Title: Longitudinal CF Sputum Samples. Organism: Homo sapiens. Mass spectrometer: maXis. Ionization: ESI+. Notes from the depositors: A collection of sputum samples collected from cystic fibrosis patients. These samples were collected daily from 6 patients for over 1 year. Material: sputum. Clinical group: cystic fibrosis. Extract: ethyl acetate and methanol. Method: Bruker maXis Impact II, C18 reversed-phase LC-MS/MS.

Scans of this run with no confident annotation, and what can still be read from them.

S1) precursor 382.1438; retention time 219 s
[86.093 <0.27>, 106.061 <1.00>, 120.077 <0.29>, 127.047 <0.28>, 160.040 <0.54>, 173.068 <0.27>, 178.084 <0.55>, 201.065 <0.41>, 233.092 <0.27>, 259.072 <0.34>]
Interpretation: C17H24N3O5S+; most likely C17H23N3O5S as [M+H]+. No structure assigned. This scan alone may not settle the call. Confidence 0.75.
Assigned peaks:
201.065 = C11H9N2O2+ (loss of C6H15NO3S)
233.092 = C12H13N2O3+ (loss of C5H11NO2S)
259.072 = C13H11N2O4+ (loss of C4H13NOS)
Chance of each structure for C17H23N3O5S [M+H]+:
11% COC(=O)C(NC(=O)C(N)c1ccccc1)C1NC(C(=O)O)C(C)(C)S1 (in silico)
89% other

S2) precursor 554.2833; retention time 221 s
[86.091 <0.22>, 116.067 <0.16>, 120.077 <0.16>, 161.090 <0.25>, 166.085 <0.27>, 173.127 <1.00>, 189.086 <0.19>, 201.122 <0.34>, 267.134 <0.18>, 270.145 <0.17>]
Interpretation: C25H40N5O9+; most likely C25H39N5O9 as [M+H]+. No structure assigned. Confidence 0.88.
Assigned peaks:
166.085 = C7H10N4O+•
189.086 = C7H13N2O4+
267.134 = C13H19N2O4+
270.145 = C12H20N3O4+
Chance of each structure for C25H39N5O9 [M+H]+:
7% CC(C)CC(NC(=O)C(N)CO)C(=O)NC(CO)C(=O)NC(C(=O)NC(Cc1ccccc1)C(=O)O)C(C)O (in silico)
4% CCC(C)C(NC(=O)C(N)CO)C(=O)NC(CO)C(=O)NC(C(=O)NC(Cc1ccccc1)C(=O)O)C(C)O (in silico)
89% other

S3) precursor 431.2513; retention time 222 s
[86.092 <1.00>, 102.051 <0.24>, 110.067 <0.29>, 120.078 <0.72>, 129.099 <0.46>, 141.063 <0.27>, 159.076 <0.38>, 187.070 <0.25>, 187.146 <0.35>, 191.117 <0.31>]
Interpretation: Fragments with one fitting formula: 159.076 C6H11N2O3+. Formula: undetermined. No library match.

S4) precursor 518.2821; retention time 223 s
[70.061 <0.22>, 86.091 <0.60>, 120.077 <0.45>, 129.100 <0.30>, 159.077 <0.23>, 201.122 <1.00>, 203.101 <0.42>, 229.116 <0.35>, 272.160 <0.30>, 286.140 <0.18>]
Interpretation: C22H40N5O9+; most likely C22H39N5O9 as [M+H]+. No structure assigned. Confidence 0.86.
Assigned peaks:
159.077 = C6H11N2O3+
272.160 = C12H22N3O4+

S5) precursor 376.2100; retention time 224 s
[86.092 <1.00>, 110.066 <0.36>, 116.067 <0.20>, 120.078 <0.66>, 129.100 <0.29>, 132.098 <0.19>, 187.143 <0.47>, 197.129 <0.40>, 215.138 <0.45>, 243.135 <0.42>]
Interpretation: Formula: undetermined. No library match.

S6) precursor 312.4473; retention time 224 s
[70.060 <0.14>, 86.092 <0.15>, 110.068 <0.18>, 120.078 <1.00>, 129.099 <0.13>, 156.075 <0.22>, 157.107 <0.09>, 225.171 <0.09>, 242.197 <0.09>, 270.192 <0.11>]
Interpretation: Formula: undetermined. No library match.

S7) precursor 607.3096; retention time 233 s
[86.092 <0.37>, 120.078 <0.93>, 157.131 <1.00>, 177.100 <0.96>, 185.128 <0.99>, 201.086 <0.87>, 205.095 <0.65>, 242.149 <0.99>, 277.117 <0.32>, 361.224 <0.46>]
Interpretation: C28H43N6O9+; most likely C28H42N6O9 as [M+H]+. No structure assigned. Confidence 0.81.
Assigned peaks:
185.128 = C9H17N2O2+
201.086 = C8H13N2O4+
205.095 = C9H11N5O+•
242.149 = C11H20N3O3+
Chance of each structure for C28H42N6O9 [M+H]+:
11% CC(C)CC(NC(=O)C(C)N)C(=O)NCC(=O)NC(Cc1ccccc1)C(=O)NC(CCC(=O)O)C(=O)NC(C)C(=O)O (in silico)
89% other

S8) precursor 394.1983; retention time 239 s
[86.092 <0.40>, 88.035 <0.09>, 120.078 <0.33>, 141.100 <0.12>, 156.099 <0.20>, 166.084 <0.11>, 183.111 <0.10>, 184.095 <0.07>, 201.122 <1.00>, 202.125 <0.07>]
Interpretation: C19H28N3O6+; most likely C19H27N3O6 as [M+H]+. No structure assigned. This scan alone may not settle the call. Confidence 0.76.
Chance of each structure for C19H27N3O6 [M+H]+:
15% Asp-Leu-Phe, CC(C)CC(NC(=O)C(N)CC(=O)O)C(=O)NC(Cc1ccccc1)C(=O)O
7% Leu-Asp-Phe, CC(C)CC(N)C(=O)NC(CC(=O)O)C(=O)NC(Cc1ccccc1)C(=O)O
5% Asp-Ile-Phe, CCC(C)C(NC(=O)C(N)CC(=O)O)C(=O)NC(Cc1ccccc1)C(=O)O
4% Glu-Phe-Val, CC(C)C(NC(=O)C(Cc1ccccc1)NC(=O)C(N)CCC(=O)O)C(=O)O
4% Glu-Val-Phe, CC(C)C(NC(=O)C(N)CCC(=O)O)C(=O)NC(Cc1ccccc1)C(=O)O
65% other
